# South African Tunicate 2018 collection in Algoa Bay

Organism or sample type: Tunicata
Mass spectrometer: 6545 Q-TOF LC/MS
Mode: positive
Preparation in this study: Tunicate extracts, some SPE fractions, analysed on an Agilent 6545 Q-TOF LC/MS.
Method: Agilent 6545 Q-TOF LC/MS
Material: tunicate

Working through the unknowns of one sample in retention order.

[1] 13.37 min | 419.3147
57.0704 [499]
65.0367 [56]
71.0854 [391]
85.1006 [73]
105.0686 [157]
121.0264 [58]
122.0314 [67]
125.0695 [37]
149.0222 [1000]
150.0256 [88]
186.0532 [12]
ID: Composition C26H43O4+; not identified further. A better scan would help confirm this.

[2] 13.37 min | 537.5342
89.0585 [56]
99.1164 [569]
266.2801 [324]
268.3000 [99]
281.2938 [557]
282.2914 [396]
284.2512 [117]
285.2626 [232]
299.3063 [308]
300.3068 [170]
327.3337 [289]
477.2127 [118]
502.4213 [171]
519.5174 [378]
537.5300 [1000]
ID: Fragments with one fitting formula: 99.1164 C7H15+. Ranked ion formulas (unconfirmed): C34H69N2O2+ (score 0.16, explains 48%). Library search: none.

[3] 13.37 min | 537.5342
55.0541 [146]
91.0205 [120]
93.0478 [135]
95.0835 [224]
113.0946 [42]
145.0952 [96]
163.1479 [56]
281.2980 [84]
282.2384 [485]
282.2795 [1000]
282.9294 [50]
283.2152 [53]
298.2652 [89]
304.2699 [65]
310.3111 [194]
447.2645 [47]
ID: Best ion formula, uncertain: C34H69N2O2+. (p = 0.72).
Ranked candidates for C34H68N2O2 [M+H]+: N-[2-(hexadecanoylamino)ethyl]hexadecanamide, CCCCCCCCCCCCCCCC(=O)NCCNC(=O)CCCCCCCCCCCCCCC: 30%; other: 70%
Peak formulas, by exact mass: 310.3111 = C20H40NO+; 282.2795 = C18H36NO+; 163.1479 = C12H19+; 55.0541 = C4H7+

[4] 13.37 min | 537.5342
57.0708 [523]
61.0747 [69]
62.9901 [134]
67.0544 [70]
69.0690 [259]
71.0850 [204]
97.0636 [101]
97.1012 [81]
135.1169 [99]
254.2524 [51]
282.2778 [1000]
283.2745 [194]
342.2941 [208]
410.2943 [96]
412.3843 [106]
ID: C34H69N2O2+; most likely C34H68N2O2 as [M+H]+. No structure assigned. (p = 0.76).
Ranked candidates for C34H68N2O2 [M+H]+: N-[2-(hexadecanoylamino)ethyl]hexadecanamide, CCCCCCCCCCCCCCCC(=O)NCCNC(=O)CCCCCCCCCCCCCCC: 38%; other: 62%
Peak formulas, by exact mass: 283.2745 = C17H35N2O+; 282.2778 = C18H36NO+; 135.1169 = C10H15+; 97.1012 = C7H13+; 71.0850 = C5H11+; 69.0690 = C5H9+; 67.0544 = C5H7+; 57.0708 = C4H9+

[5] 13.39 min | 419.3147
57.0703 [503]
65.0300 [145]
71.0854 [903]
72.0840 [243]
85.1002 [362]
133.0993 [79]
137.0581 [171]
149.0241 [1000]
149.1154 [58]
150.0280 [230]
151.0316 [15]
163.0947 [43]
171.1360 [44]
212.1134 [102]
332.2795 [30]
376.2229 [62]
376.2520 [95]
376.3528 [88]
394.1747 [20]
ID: C26H43O4+; most likely C26H42O4 as [M+H]+. No structure assigned. A better scan would help confirm this. (p = 0.81).
Ranked candidates for C26H42O4 [M+H]+: Octyl decyl phthalate, CCCCCCCCCCOC(=O)c1ccccc1C(=O)OCCCCCCCC: 8%; Dinonyl phthalate, CCCCCCCCCOC(=O)c1ccccc1C(=O)OCCCCCCCCC: 5%; Diisononyl phthalate, CC(C)CCCCCCOC(=O)c1ccccc1C(=O)OCCCCCCC(C)C: 5%; other: 82%
Peak formulas, by exact mass: 149.0241 = C8H5O3+; 85.1002 = C6H13+; 71.0854 = C5H11+; 57.0703 = C4H9+

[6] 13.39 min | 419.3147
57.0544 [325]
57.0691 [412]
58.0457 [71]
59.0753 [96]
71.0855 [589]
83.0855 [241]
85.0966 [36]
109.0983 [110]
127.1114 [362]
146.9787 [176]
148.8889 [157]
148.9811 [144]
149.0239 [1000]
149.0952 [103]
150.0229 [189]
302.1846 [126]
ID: C26H43O4+; most likely C26H42O4 as [M+H]+. No structure assigned. (p = 0.89).
Ranked candidates for C26H42O4 [M+H]+: Diisononyl phthalate, CC(C)CCCCCCOC(=O)c1ccccc1C(=O)OCCCCCCC(C)C: 15%; Octyl decyl phthalate, CCCCCCCCCCOC(=O)c1ccccc1C(=O)OCCCCCCCC: 4%; Dinonyl phthalate, CCCCCCCCCOC(=O)c1ccccc1C(=O)OCCCCCCCCC: 3%; other: 78%
Peak formulas, by exact mass: 149.0952 = C10H13O+; 149.0239 = C8H5O3+; 127.1114 = C8H15O+; 83.0855 = C6H11+; 71.0855 = C5H11+; 57.0691 = C4H9+

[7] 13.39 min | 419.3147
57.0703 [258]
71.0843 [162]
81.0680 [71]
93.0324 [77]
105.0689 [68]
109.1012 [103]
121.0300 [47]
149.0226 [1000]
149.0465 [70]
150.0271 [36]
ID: C26H43O4+; most likely C26H42O4 as [M+H]+. No structure assigned. A better scan would help confirm this. (p = 0.89).
Peak formulas, by exact mass: 149.0226 = C8H5O3+; 109.1012 = C8H13+; 105.0689 = C8H9+; 57.0703 = C4H9+

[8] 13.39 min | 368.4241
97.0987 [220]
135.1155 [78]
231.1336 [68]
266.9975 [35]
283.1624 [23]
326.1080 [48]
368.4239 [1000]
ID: Best ion formula, uncertain: C25H54N+. A better scan would help confirm this.

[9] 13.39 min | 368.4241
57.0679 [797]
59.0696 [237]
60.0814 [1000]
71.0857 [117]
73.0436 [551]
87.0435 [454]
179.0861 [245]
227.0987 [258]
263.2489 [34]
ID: Best ion formula, uncertain: C25H54N+. A better scan would help confirm this. Some main peaks are unassigned, so the spectrum may be mixed.

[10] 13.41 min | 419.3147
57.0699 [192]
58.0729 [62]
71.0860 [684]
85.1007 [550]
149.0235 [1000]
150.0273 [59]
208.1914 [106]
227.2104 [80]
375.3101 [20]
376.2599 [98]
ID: Ranked ion formulas (unconfirmed): C26H43O4+ (score 0.72, explains 73%). If right, neutral C26H42O4, [M+H]+. Assuming C26H43O4+: assigned ions: 149.0235 C8H5O3+, 85.1007 C6H13+, 71.0860 C5H11+, 57.0699 C4H9+. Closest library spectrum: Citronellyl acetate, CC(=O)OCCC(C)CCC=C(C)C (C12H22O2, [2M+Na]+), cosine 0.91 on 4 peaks; too weak to name it.

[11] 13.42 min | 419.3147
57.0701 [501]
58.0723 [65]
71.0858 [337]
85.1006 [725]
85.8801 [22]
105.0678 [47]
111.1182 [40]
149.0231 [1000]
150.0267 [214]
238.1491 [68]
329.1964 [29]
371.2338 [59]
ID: Ranked ion formulas (unconfirmed): C26H43O4+ (score 0.76, explains 62%). If right, neutral C26H42O4, [M+H]+. Assuming C26H43O4+: main product ions: 149.0231 C8H5O3+, 85.1006 C6H13+, 71.0858 C5H11+, 57.0701 C4H9+. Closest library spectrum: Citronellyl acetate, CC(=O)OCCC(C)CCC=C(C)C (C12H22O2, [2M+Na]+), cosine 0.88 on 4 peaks; too weak to name it.

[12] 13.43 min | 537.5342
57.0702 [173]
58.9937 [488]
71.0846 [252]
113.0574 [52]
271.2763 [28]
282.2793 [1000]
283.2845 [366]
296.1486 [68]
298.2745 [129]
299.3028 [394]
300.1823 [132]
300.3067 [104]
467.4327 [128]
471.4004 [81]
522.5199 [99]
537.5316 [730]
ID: Best ion formula, uncertain: C34H69N2O2+.

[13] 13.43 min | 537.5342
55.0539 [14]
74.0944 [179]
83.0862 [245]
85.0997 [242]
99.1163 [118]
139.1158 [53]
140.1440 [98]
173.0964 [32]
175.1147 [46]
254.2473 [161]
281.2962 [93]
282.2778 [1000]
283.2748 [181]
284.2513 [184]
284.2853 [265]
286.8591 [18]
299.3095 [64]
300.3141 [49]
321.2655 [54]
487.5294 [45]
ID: [M+H]+ of C34H68N2O2; a weak lead is N-[2-(hexadecanoylamino)ethyl]hexadecanamide, CCCCCCCCCCCCCCCC(=O)NCCNC(=O)CCCCCCCCCCCCCCC or something close to it. A better scan would help confirm this. (p = 0.62).
Ranked candidates for C34H68N2O2 [M+H]+: N-[2-(hexadecanoylamino)ethyl]hexadecanamide, CCCCCCCCCCCCCCCC(=O)NCCNC(=O)CCCCCCCCCCCCCCC: 62%; other: 38%
Peak formulas, by exact mass: 284.2513 = C21H32+•; 283.2748 = C17H35N2O+; 282.2778 = C18H36NO+; 281.2962 = C18H37N2+; 254.2473 = C16H32NO+; 140.1440 = C9H18N+; 99.1163 = C7H15+; 83.0862 = C6H11+

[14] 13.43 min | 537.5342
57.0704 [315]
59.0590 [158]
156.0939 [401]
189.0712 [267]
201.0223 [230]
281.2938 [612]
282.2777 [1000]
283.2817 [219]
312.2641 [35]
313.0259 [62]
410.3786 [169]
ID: Best ion formula, uncertain: C34H69N2O2+. (p = 0.66).
Ranked candidates for C34H68N2O2 [M+H]+: N-[2-(hexadecanoylamino)ethyl]hexadecanamide, CCCCCCCCCCCCCCCC(=O)NCCNC(=O)CCCCCCCCCCCCCCC: 46%; other: 54%
Peak formulas, by exact mass: 282.2777 = C18H36NO+; 281.2938 = C18H37N2+; 57.0704 = C4H9+

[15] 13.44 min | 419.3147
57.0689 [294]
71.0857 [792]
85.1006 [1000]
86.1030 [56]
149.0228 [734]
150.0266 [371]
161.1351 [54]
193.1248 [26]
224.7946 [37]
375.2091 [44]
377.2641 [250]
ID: Ranked ion formulas (unconfirmed): C26H43O4+ (score 0.72, explains 51%). If right, neutral C26H42O4, [M+H]+. Assuming C26H43O4+: fragment formulas: 149.0228 C8H5O3+, 85.1006 C6H13+, 71.0857 C5H11+, 57.0689 C4H9+. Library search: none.

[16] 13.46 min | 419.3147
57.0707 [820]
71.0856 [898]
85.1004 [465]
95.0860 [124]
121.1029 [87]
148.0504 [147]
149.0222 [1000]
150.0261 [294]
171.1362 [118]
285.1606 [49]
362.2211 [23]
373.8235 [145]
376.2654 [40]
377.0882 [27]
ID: [M+H]+ of C26H42O4; a weak lead is Diisononyl phthalate, CC(C)CCCCCCOC(=O)c1ccccc1C(=O)OCCCCCCC(C)C or something close to it. A better scan would help confirm this. (p = 0.65).
Ranked candidates for C26H42O4 [M+H]+: Diisononyl phthalate, CC(C)CCCCCCOC(=O)c1ccccc1C(=O)OCCCCCCC(C)C: 34%; Bis(3,5,5-trimethylhexyl) phthalate, CC(CCOC(=O)c1ccccc1C(=O)OCCC(C)CC(C)(C)C)CC(C)(C)C: 8%; CC(C)CCCCCCCOC(=O)c1ccccc1C(=O)OCCCCCC(C)C: 6%; Dinonyl phthalate, CCCCCCCCCOC(=O)c1ccccc1C(=O)OCCCCCCCCC: 3%; bis(2,6-dimethylheptyl) benzene-1,2-dicarboxylate, CC(C)CCCC(C)COC(=O)c1ccccc1C(=O)OCC(C)CCCC(C)C: 3%; other: 46%
Peak formulas, by exact mass: 149.0222 = C8H5O3+; 95.0860 = C7H11+; 85.1004 = C6H13+; 71.0856 = C5H11+; 57.0707 = C4H9+

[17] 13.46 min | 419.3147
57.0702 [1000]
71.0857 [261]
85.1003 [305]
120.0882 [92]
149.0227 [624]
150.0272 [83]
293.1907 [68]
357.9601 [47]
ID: Ranked ion formulas (unconfirmed): C26H43O4+ (score 0.82, explains 73%). If right, neutral C26H42O4, [M+H]+. Assuming C26H43O4+: fragment formulas: 149.0227 C8H5O3+, 85.1003 C6H13+, 71.0857 C5H11+, 57.0702 C4H9+. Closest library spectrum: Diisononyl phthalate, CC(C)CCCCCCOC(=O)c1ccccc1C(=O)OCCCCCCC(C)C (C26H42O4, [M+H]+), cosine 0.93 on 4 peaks; too weak to name it.

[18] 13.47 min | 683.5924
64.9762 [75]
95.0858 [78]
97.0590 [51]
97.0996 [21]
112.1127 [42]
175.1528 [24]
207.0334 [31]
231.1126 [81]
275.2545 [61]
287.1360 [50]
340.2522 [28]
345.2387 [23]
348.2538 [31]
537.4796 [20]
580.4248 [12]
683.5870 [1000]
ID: Fragments with one fitting formula: 112.1127 C7H14N+, 95.0858 C7H11+. No formula scored well. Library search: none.

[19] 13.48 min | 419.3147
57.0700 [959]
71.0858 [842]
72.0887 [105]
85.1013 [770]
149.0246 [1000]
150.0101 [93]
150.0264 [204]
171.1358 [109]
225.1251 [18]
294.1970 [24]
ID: Fragments with one fitting formula: 85.1013 C6H13+, 71.0858 C5H11+, 57.0700 C4H9+. No formula scored well. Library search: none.
